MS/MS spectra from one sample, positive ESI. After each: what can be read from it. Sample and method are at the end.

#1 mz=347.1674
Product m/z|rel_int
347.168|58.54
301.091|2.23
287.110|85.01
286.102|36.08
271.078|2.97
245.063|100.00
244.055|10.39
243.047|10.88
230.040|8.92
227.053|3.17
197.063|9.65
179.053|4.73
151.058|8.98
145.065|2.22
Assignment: Formula candidates: C20H27O3S+ (86% of fragment height). It comes off at 332 s.

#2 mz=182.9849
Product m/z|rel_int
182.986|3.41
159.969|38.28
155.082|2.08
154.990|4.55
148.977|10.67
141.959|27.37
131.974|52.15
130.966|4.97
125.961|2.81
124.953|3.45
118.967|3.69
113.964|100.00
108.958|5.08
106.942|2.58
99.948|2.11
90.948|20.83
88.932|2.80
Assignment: Reads as iron adduct ion (FeC5H7N2O2+). (p = 0.91). It comes off at 326 s.

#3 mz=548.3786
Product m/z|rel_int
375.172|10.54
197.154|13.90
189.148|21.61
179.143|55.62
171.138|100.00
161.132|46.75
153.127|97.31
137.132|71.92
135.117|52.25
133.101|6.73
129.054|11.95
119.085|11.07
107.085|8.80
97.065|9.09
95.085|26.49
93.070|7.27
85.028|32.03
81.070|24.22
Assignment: Ion C28H54NO9+, likely [M+NH4]+ of C28H50O9; structure open. (p = 1.00). It comes off at 350 s.
Structure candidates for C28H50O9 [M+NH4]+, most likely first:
CCCCCCC=CCC(CC(=O)OC(CCCCCCC)CC(=O)O)OC1OC(C)C(O)C(O)C1O, p=29%
CCCCCCC=CCC(CC(=O)O)OC(=O)CC(CCCCCCC)OC1OC(C)C(O)C(O)C1O (in silico), p=4%
not listed, p=67%
Peak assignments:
81.070 = C6H9+
85.028 = C4H5O2+
93.070 = C7H9+
95.085 = C7H11+
97.065 = C6H9O+
107.085 = C8H11+
119.085 = C9H11+
129.054 = C6H9O3+
133.101 = C10H13+
135.117 = C10H15+
137.132 = C10H17+
153.127 = C10H17O+
161.132 = C12H17+
171.138 = C10H19O2+
179.143 = C12H19O+
189.148 = C10H21O3+
197.154 = C12H21O2+

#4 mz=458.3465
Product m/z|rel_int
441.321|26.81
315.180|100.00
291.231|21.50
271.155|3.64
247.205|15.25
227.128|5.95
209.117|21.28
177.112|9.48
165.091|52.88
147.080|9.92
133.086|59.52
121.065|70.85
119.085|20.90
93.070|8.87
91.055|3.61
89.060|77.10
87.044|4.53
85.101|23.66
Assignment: [M+NH4]+ of C25H44O6; a weak lead is CCCCCCCCCc1ccc(OCCOCCOCCOCCOCCO)cc1 or something close to it. (p = 0.51). It comes off at 338 s.
Structure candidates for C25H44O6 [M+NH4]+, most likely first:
CCCCCCC(C)(C)c1ccc(OCCOCCOCCOCCOCCO)cc1, p=28%
CCCCCCCCCc1ccc(OCCOCCOCCOCCOCCO)cc1, p=14%
not listed, p=58%
Peak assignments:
85.101 = C6H13+
87.044 = C4H7O2+
93.070 = C7H9+
119.085 = C9H11+
121.065 = C8H9O+
147.080 = C10H11O+
165.091 = C10H13O2+
209.117 = C12H17O3+
227.128 = C12H19O4+
247.205 = C17H27O+
315.180 = C16H27O6+
441.321 = C25H45O6+ (NH3 lost)

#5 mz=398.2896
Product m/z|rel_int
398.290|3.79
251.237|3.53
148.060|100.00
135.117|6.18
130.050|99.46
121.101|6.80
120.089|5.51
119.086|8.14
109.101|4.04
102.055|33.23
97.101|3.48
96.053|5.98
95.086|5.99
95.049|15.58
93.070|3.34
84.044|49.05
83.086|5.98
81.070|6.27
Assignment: A weak lead: FA 17:1 amide of glutamic acid, C22H39NO5, [M+H]+. (p = 0.53). It comes off at 330 s.
Peak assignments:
81.070 = C6H9+
83.086 = C6H11+
84.044 = C4H6NO+
95.049 = C6H7O+
95.086 = C7H11+
102.055 = C4H8NO2+
109.101 = C8H13+
119.086 = C9H11+
121.101 = C9H13+
130.050 = C5H8NO3+
135.117 = C10H15+
148.060 = C5H10NO4+
398.290 = C22H40NO5+ precursor

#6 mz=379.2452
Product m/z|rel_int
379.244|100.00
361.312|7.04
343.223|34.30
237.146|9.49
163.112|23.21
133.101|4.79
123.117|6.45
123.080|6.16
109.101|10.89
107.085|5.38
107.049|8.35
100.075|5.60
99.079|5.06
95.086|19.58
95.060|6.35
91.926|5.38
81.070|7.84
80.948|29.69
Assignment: Best ion formula, uncertain: C20H36NaO5+. This ion alone may not settle the call. (p = 0.77). It comes off at 340 s.
Peak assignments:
81.070 = C6H9+
95.086 = C7H11+
99.079 = C6H11O+
107.049 = C7H7O+
107.085 = C8H11+
109.101 = C8H13+
123.080 = C8H11O+
123.117 = C9H15+
133.101 = C10H13+
163.112 = C11H15O+
237.146 = C12H22NaO3+
379.244 = C20H36NaO5+ precursor

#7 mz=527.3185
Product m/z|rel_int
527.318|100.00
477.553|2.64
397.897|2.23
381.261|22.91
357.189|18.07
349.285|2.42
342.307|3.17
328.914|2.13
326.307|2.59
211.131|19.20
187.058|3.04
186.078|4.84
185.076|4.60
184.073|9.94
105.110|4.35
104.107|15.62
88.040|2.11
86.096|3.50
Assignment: Precursor loses C6H10O4 to 381.261. Low-mass fragments fit 104.107 C5H14NO+, 88.040 C3H6NO2+, 86.096 C5H12N+. It comes off at 332 s.

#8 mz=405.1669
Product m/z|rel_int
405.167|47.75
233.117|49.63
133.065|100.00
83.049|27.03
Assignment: Best ion formula, uncertain: C23H26NaO5+. This scan alone may not settle the call. (p = 0.72). It comes off at 335 s.
Structure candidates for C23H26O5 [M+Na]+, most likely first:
COc1ccc(C2CC(=O)c3c(OC)cc(OC)c(CC=C(C)C)c3O2)cc1, p=13%
not listed, p=87%
Peak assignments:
83.049 = C5H7O+
133.065 = C9H9O+
233.117 = C14H17O3+
405.167 = C23H26NaO5+ precursor

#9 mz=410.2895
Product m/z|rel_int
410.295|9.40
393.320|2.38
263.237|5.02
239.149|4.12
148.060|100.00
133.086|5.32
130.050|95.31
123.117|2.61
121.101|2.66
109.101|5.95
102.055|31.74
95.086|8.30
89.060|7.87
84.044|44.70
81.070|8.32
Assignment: Ion C23H40NO5+, likely [M+H]+ of C23H39NO5; structure open. (p = 0.98). It comes off at 329 s.
Peak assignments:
81.070 = C6H9+
84.044 = C4H6NO+
95.086 = C7H11+
102.055 = C4H8NO2+
109.101 = C8H13+
130.050 = C5H8NO3+
148.060 = C5H10NO4+
263.237 = C18H31O+
410.295 = C23H40NO5+ precursor

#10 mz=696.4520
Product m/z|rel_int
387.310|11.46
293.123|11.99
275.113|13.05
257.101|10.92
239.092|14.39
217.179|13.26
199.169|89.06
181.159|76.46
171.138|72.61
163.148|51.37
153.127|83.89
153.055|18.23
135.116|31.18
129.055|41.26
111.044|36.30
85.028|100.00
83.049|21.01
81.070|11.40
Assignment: [M+NH4]+ of C34H62O13; a weak lead is CCCCCCCCCC(CC(=O)OC(CCCCCCC)CC(=O)O)OC1OC(C)C(O)C(O)C1OC1OC(C)C(O)C(O)C1O or something close to it. (p = 0.52). It comes off at 341 s.
Structure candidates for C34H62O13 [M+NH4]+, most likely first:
CCCCCCCCCC(CC(=O)OC(CCCCCCC)CC(=O)O)OC1OC(C)C(O)C(O)C1OC1OC(C)C(O)C(O)C1O, p=7%
CCCCCCCCCC(CC(=O)O)OC(=O)CC(CCCCCCC)OC1OC(C)C(O)C(O)C1OC1OC(C)C(O)C(O)C1O, p=5%
not listed, p=88%
Peak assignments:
81.070 = C6H9+
83.049 = C5H7O+
85.028 = C4H5O2+
111.044 = C6H7O2+
129.055 = C6H9O3+
135.116 = C10H15+
153.055 = C8H9O3+
153.127 = C10H17O+
163.148 = C12H19+
171.138 = C10H19O2+
181.159 = C12H21O+
199.169 = C12H23O2+
217.179 = C12H25O3+
239.092 = C12H15O5+
257.101 = C12H17O6+
275.113 = C12H19O7+
293.123 = C12H21O8+
387.310 = C22H43O5+

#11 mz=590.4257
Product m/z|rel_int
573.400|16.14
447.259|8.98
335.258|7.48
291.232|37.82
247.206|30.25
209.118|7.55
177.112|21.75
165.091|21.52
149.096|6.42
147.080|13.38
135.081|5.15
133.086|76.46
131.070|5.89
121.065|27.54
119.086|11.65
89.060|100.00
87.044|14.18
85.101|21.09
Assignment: [M+NH4]+ of C31H56O9; a weak lead is CCCCCCCCCc1ccc(OCCOCCOCCOCCOCCOCCOCCOCCO)cc1 or something close to it. (p = 0.52). It comes off at 335 s.
Structure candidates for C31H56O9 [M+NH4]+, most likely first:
CCCCCCCCCc1ccc(OCCOCCOCCOCCOCCOCCOCCOCCO)cc1, p=30%
CCCCCCC(C)(C)c1ccc(OCCOCCOCCOCCOCCOCCOCCOCCO)cc1, p=20%
not listed, p=50%
Peak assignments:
85.101 = C6H13+
87.044 = C4H7O2+
119.086 = C9H11+
121.065 = C8H9O+
131.070 = C6H11O3+
135.081 = C9H11O+
147.080 = C10H11O+
149.096 = C10H13O+
165.091 = C10H13O2+
209.118 = C12H17O3+
247.206 = C17H27O+
291.232 = C19H31O2+
447.259 = C22H39O9+
573.400 = C31H57O9+ (NH3 lost)

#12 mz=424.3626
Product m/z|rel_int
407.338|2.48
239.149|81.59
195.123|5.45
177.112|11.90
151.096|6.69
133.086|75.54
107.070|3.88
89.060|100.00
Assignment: [M+NH4]+ of C22H46O6; probably Laureth-5, CCCCCCCCCCCCOCCOCCOCCOCCOCCO or a near isomer. Class: Organooxygen compounds. (p = 0.78). It comes off at 343 s.
Structure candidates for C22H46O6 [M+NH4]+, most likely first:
Laureth-5, CCCCCCCCCCCCOCCOCCOCCOCCOCCO, p=49%
CCCCCCCCCCC(C)OCCOCCOCCOCCOCCO, p=17%
CCCCCCCCCC(CC)OCCOCCOCCOCCOCCO, p=9%
CCCCCCCC(CCCC)OCCOCCOCCOCCOCCO, p=4%
not listed, p=21%
Peak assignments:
151.096 = C6H15O4+
195.123 = C8H19O5+
239.149 = C10H23O6+

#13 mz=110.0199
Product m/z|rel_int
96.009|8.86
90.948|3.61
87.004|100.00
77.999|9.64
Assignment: Reads as magnesium adduct ion (MgC2H4N3O+). This scan alone may not settle the call. (p = 0.90). It comes off at 344 s.

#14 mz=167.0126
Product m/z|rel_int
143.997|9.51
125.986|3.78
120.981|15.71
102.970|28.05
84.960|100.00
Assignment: Likely inorganic or metal-containing ion. (p = 0.80). It comes off at 325 s.

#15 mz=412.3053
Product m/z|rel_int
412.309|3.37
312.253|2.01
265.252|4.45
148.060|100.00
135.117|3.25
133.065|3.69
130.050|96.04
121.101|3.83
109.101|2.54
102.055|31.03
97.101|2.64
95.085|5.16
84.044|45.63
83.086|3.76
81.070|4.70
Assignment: A weak lead: FA 18:1 amide of glutamic acid, C23H41NO5, [M+H]+. (p = 0.52). It comes off at 345 s.
Peak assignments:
81.070 = C6H9+
84.044 = C4H6NO+
95.085 = C7H11+
102.055 = C4H8NO2+
130.050 = C5H8NO3+
148.060 = C5H10NO4+
265.252 = C18H33O+
412.309 = C23H42NO5+ precursor

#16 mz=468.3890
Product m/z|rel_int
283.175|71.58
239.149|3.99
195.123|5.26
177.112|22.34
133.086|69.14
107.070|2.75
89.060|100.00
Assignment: Ion C24H54NO7+, likely [M+NH4]+ of C24H50O7; structure open. Class: Organooxygen compounds. (p = 0.84). It comes off at 342 s.
Structure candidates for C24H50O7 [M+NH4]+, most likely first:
Hexaethylene glycol monododecyl ether, CCCCCCCCCCCCOCCOCCOCCOCCOCCOCCO, p=38%
CCCCCCCCCCC(C)OCCOCCOCCOCCOCCOCCO (in silico), p=5%
not listed, p=57%
Peak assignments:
195.123 = C8H19O5+
283.175 = C12H27O7+

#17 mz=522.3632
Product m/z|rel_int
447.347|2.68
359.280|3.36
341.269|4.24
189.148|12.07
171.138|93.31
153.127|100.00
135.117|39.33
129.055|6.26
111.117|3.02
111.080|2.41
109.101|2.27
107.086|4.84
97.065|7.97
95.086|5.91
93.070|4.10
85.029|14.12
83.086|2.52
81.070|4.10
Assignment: [M+NH4]+ of C26H48O9; probably Rha-C10-C10, CCCCCCCC(CC(=O)O)OC(=O)CC(CCCCCCC)OC1OC(C)C(O)C(O)C1O or a near isomer. (p = 0.76). It comes off at 331 s.
Structure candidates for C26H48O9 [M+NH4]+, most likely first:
Rha-C10-C10, CCCCCCCC(CC(=O)O)OC(=O)CC(CCCCCCC)OC1OC(C)C(O)C(O)C1O, p=76%
not listed, p=24%
Peak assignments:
81.070 = C6H9+
85.029 = C4H5O2+
93.070 = C7H9+
95.086 = C7H11+
97.065 = C6H9O+
107.086 = C8H11+
129.055 = C6H9O3+
135.117 = C10H15+
153.127 = C10H17O+
171.138 = C10H19O2+
189.148 = C10H21O3+
341.269 = C20H37O4+

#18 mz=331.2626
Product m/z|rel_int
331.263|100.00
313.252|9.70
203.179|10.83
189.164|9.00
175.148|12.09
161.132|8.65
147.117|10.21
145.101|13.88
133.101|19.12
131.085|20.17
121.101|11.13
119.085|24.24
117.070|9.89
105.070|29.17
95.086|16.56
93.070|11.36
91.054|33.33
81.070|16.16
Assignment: Ion C22H35O2+, likely [M+H]+ of C22H34O2; structure open. (p = 0.81). It comes off at 343 s.
Peak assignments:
81.070 = C6H9+
91.054 = C7H7+
93.070 = C7H9+
95.086 = C7H11+
105.070 = C8H9+
117.070 = C9H9+
119.085 = C9H11+
121.101 = C9H13+
131.085 = C10H11+
133.101 = C10H13+
145.101 = C11H13+
147.117 = C11H15+
161.132 = C12H17+
175.148 = C13H19+
189.164 = C14H21+
203.179 = C15H23+
313.252 = C22H33O+ (H2O lost)
331.263 = C22H35O2+ precursor

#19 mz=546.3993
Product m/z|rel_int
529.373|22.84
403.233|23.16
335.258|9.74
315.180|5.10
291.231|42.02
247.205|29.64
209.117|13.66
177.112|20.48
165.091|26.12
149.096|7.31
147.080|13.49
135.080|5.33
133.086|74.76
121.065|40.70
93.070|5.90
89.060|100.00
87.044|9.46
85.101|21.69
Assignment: [M+NH4]+ of C29H52O8; a weak lead is CCCCCCCCCc1ccc(OCCOCCOCCOCCOCCOCCOCCO)cc1 or something close to it. Class: Benzene and substituted derivatives. (p = 0.52). It comes off at 336 s.
Structure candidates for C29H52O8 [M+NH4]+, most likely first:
CCCCCCCCCc1ccc(OCCOCCOCCOCCOCCOCCOCCO)cc1, p=22%
CCCCCCC(C)(C)c1ccc(OCCOCCOCCOCCOCCOCCOCCO)cc1, p=18%
not listed, p=60%
Peak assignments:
85.101 = C6H13+
87.044 = C4H7O2+
93.070 = C7H9+
121.065 = C8H9O+
135.080 = C9H11O+
147.080 = C10H11O+
149.096 = C10H13O+
165.091 = C10H13O2+
209.117 = C12H17O3+
247.205 = C17H27O+
291.231 = C19H31O2+
315.180 = C16H27O6+
403.233 = C20H35O8+
529.373 = C29H53O8+ (NH3 lost)

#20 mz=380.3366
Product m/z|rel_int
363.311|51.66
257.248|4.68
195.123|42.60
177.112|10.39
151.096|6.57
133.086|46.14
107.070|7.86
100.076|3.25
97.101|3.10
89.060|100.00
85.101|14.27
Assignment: [M+NH4]+ of C20H42O5; probably 3,6,9,12-Tetraoxatetracosan-1-ol, CCCCCCCCCCCCOCCOCCOCCOCCO or a near isomer. Class: Organooxygen compounds. (p = 0.83). It comes off at 349 s.
Structure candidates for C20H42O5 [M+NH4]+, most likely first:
3,6,9,12-Tetraoxatetracosan-1-ol, CCCCCCCCCCCCOCCOCCOCCOCCO, p=83%
2-[2-[2-[2-(3-methylundecoxy)ethoxy]ethoxy]ethoxy]ethanol, CCCCCCCCC(C)CCOCCOCCOCCOCCO, p=6%
not listed, p=11%
Peak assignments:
85.101 = C6H13+
107.070 = C4H11O3+
151.096 = C6H15O4+
195.123 = C8H19O5+
363.311 = C20H43O5+ (NH3 lost)

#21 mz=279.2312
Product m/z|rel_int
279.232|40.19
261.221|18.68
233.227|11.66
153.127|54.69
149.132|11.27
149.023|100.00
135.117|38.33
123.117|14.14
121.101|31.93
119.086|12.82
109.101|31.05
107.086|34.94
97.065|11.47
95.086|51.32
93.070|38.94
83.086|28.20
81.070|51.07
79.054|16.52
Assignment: Composition C18H31O2+; not identified further. (p = 1.00). It comes off at 334 s.
Peak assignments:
79.054 = C6H7+
81.070 = C6H9+
83.086 = C6H11+
93.070 = C7H9+
95.086 = C7H11+
97.065 = C6H9O+
107.086 = C8H11+
109.101 = C8H13+
119.086 = C9H11+
121.101 = C9H13+
123.117 = C9H15+
135.117 = C10H15+
149.132 = C11H17+
153.127 = C10H17O+
233.227 = C17H29+ (CH2O2 lost)
261.221 = C18H29O+ (H2O lost)
279.232 = C18H31O2+ precursor

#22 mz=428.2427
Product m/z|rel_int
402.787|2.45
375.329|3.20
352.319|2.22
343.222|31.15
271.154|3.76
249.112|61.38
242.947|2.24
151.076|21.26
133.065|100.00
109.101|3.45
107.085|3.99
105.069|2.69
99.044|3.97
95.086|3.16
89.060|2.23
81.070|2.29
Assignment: Best ion formula, uncertain: C25H34NO5+. (p = 0.52). It comes off at 346 s.
Peak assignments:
133.065 = C9H9O+
151.076 = C9H11O2+
249.112 = C14H17O4+

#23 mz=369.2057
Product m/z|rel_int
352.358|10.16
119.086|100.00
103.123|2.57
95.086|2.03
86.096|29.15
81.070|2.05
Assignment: Low-mass fragments fit 119.086 C9H11+, 86.096 C5H12N+. It comes off at 340 s.

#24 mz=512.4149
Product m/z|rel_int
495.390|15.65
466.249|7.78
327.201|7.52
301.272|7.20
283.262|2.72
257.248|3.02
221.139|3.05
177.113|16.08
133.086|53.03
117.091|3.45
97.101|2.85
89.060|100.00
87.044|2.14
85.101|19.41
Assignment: [M+NH4]+ of C26H54O8; a weak lead is Dodecylheptaglycol, CCCCCCCCCCCCOCCOCCOCCOCCOCCOCCOCCO or something close to it. Class: Organooxygen compounds. (p = 0.70). It comes off at 347 s.
Structure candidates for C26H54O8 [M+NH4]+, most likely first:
Dodecylheptaglycol, CCCCCCCCCCCCOCCOCCOCCOCCOCCOCCOCCO, p=70%
not listed, p=30%
Peak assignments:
85.101 = C6H13+
89.060 = C4H9O2+
133.086 = C6H13O3+
177.113 = C8H17O4+
327.201 = C14H31O8+
495.390 = C26H55O8+ (NH3 lost)

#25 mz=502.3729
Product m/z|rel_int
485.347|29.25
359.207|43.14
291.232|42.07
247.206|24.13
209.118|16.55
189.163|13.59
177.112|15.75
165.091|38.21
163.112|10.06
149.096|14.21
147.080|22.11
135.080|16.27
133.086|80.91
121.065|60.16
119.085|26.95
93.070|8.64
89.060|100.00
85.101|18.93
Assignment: [M+NH4]+ of C27H48O7; a weak lead is CCCCCCCCCc1ccc(OCCOCCOCCOCCOCCOCCO)cc1 or something close to it. (p = 0.51). It comes off at 338 s.
Structure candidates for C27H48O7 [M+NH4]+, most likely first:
CCCCCCC(C)(C)c1ccc(OCCOCCOCCOCCOCCOCCO)cc1, p=21%
CCCCCCCCCc1ccc(OCCOCCOCCOCCOCCOCCO)cc1, p=14%
not listed, p=65%
Peak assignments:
85.101 = C6H13+
93.070 = C7H9+
119.085 = C9H11+
121.065 = C8H9O+
135.080 = C9H11O+
147.080 = C10H11O+
149.096 = C10H13O+
163.112 = C11H15O+
165.091 = C10H13O2+
189.163 = C14H21+
209.118 = C12H17O3+
247.206 = C17H27O+
359.207 = C18H31O7+
485.347 = C27H49O7+ (NH3 lost)

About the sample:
Organism: Homo sapiens
MS platform: Q Exactive
Study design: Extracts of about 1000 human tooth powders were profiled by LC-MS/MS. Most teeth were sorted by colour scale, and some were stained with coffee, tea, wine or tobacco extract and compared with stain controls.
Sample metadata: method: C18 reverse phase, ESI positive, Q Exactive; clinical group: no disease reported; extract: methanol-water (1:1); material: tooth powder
Data set: phase2 1000 teeth
